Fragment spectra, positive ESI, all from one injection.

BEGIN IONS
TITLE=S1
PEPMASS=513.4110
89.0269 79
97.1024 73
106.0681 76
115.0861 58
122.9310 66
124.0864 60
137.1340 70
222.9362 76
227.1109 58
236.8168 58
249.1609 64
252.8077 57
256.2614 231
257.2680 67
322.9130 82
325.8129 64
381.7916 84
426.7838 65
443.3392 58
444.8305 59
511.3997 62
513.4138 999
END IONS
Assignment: Low-mass fragments fit 124.0864 C6H10N3+, 115.0861 C5H11N2O+. RT = 10.2 min

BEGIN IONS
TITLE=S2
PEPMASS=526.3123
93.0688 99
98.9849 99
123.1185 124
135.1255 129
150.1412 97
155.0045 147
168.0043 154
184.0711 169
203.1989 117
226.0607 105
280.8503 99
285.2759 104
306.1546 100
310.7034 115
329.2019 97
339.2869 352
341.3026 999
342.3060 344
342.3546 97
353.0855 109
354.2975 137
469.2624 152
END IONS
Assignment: Ion formula probably C24H49NO9P+. RT = 7.2 min

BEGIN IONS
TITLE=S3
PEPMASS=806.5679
90.9730 73
124.9981 76
136.1277 84
176.0663 77
183.1255 90
184.0730 999 C5H15NO4P+
185.0764 76
187.0958 73 C9H15O4+
191.0399 71
196.0760 71 C13H10NO+
198.0321 87 C8H9NO3P+
225.0185 91
284.9086 106
285.9800 71
294.9270 76
391.1465 88
430.3554 95
455.1103 73
545.2683 74
680.5293 85
745.4894 104
806.5612 254 C46H81NO8P+ (precursor)
END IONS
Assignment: Likely the lipid PC 38:6 (C46H80NO8P, [M+H]+). Estimated probability 0.80. RT = 13.3 min

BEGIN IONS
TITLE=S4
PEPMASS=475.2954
105.9209 111
174.9921 88
183.2039 91
195.1006 89
203.0970 93
211.0200 106
233.1603 142
244.9587 83
251.0458 792 C12H12O4P+
251.0715 94
252.0463 283
307.1095 999 C16H20O4P+ (loss of C12H24)
308.1091 169
326.1255 83
333.0870 119
335.2128 99
363.1713 328 C20H28O4P+ (loss of C8H16)
364.1769 169
419.2326 81 C24H36O4P+ (loss of C4H8)
447.2491 86
473.2935 86
473.3300 113
END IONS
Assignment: Ion formula probably C28H44O4P+. Likely class: Organic phosphoric acids and derivatives. Estimated probability 0.82. RT = 8.7 min.
Ranked candidates for C28H43O4P [M+H]+: CC(C)(C)CC(C)(C)c1ccc(OP(=O)(O)Oc2ccc(C(C)(C)CC(C)(C)C)cc2)cc1 (0.20); bis(2,4-ditert-butylphenyl) hydrogen phosphate, CC(C)(C)c1ccc(OP(=O)(O)Oc2ccc(C(C)(C)C)cc2C(C)(C)C)c(C(C)(C)C)c1 (0.10); bis(4-tert-butylphenyl) 2-ethylhexyl phosphate, CCCCC(CC)COP(=O)(Oc1ccc(C(C)(C)C)cc1)Oc1ccc(C(C)(C)C)cc1 (0.06); not listed (0.64)

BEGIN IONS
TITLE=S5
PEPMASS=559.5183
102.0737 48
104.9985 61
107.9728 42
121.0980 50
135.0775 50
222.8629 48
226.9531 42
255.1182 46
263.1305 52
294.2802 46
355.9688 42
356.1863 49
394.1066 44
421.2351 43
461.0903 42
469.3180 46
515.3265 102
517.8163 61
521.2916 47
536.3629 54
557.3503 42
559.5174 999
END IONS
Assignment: The ion is C34H68N2NaO2+. Another ion of the same compound would help confirm this. RT = 10.8 min

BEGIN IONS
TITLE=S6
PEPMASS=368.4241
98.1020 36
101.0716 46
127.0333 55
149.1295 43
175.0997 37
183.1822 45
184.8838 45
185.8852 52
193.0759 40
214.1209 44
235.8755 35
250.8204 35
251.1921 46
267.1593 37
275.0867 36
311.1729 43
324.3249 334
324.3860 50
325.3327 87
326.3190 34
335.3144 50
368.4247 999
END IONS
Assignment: Ion formula probably C25H54N+. This scan alone may not settle the call. RT = 12.8 min

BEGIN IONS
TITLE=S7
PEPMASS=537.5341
56.9291 52
173.8607 49
235.7570 49
243.8154 48
274.2736 48 C16H36NO2+
281.2928 189
282.2791 999 C18H36NO+
283.2787 237
284.2885 59
291.9654 53
299.3077 353
300.3192 50
319.1490 52
343.8133 69
365.3301 50
371.1674 101
399.3361 49
410.4034 55
471.7860 57
535.3221 59
535.4590 56
537.5392 90 C34H69N2O2+ (precursor)
END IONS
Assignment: Likely formula C34H68N2O2 ([M+H]+, ion C34H69N2O2+). Estimated probability 0.72. RT = 10.7 min.
Ranked candidates for C34H68N2O2 [M+H]+: N-[2-(hexadecanoylamino)ethyl]hexadecanamide, CCCCCCCCCCCCCCCC(=O)NCCNC(=O)CCCCCCCCCCCCCCC (0.38); 2-hexyl-N-[2-(2-hexyldecanoylamino)ethyl]decanamide, CCCCCCCCC(CCCCCC)C(=O)NCCNC(=O)C(CCCCCC)CCCCCCCC (0.05); not listed (0.57)

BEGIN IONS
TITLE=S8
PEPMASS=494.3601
81.0691 57 C6H9+
98.9860 61
105.0693 62 C8H9+
113.0310 64
125.0004 71 C2H6O4P+
132.0353 61
138.0176 58 C6H4NO3+
155.0102 186 C3H8O5P+
169.0219 62
195.1725 68
245.1575 58
271.1117 55
299.0105 57
300.0495 62
322.3464 999 C22H44N+ (loss of C3H9O6P)
323.3492 283
324.3505 90
340.3566 241 C22H46NO+ (loss of C3H7O5P)
420.3214 158 C22H47NO4P+ (loss of C3H6O2)
476.3477 103 C25H51NO5P+ (loss of H2O)
478.3464 56
494.3573 157 C25H53NO6P+ (precursor)
END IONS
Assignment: Likely the lipid LPE O-20:1 (C25H52NO6P, [M+H]+). Estimated probability 0.75. RT = 8.4 min

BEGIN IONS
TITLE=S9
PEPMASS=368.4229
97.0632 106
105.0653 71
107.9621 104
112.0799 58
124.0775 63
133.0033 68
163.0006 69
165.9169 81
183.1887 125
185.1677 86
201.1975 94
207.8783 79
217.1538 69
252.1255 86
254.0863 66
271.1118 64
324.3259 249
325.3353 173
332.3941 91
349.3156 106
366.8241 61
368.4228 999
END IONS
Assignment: Ion formula probably C25H54N+. This scan alone may not settle the call. RT = 10.7 min

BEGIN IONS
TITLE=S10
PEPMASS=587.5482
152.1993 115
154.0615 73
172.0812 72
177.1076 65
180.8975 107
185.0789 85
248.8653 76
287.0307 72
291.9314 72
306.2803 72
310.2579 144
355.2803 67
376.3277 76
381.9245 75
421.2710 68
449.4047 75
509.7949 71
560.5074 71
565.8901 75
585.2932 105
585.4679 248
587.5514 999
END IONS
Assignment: Ion formula probably C36H72N2NaO2+. Another ion of the same compound would help confirm this. RT = 10.8 min

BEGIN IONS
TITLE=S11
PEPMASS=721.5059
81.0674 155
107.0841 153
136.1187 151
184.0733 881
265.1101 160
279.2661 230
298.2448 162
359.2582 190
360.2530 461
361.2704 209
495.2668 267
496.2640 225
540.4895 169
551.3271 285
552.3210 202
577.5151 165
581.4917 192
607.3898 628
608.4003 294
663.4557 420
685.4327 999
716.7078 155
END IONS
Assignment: Ion formula probably C44H70N2O4P+. Another ion of the same compound would help confirm this. RT = 9.9 min

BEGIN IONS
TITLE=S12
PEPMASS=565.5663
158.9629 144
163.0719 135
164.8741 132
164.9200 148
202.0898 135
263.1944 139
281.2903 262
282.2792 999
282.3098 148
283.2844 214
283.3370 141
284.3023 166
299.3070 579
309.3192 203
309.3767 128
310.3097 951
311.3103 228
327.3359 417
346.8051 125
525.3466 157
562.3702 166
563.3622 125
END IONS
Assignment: Likely formula C36H72N2O2 ([M+H]+, ion C36H73N2O2+). Some main peaks are unassigned, so the spectrum may be mixed. RT = 10.9 min

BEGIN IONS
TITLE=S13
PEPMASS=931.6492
176.0877 67
181.0256 75 C5H10O5P+
291.0147 82
294.3147 152 C20H40N+
295.3203 68
312.3351 100
313.1014 69
362.1678 72
386.0023 72
390.7346 71
424.2993 75
444.3866 68
448.3122 87
464.3044 72 C23H48NO4P2+
466.3297 999
467.3323 311
468.3358 108
470.0102 86
510.2892 82
596.2184 77
609.2879 64 C23H51N2O12P2+
921.7036 90
END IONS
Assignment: Ion formula probably C46H97N2O12P2+. This scan alone may not settle the call. Estimated probability 0.79. RT = 7.6 min

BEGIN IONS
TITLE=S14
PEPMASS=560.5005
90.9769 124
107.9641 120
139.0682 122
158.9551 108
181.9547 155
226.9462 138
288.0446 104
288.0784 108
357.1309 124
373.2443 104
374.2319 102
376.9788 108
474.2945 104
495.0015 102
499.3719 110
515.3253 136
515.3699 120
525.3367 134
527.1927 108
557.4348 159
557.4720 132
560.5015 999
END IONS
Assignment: The ion is C34H67NNaO3+. Another ion of the same compound would help confirm this. RT = 12.8 min

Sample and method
Organism or sample type: Mus musculus
Acquired on: maXis
Health: healthy
Extract: methanol-water (1:1)
Genotype: specific pathogen free
Sex: female
Method: extraction methanol-water (1:1); C18 positive ESI
Project: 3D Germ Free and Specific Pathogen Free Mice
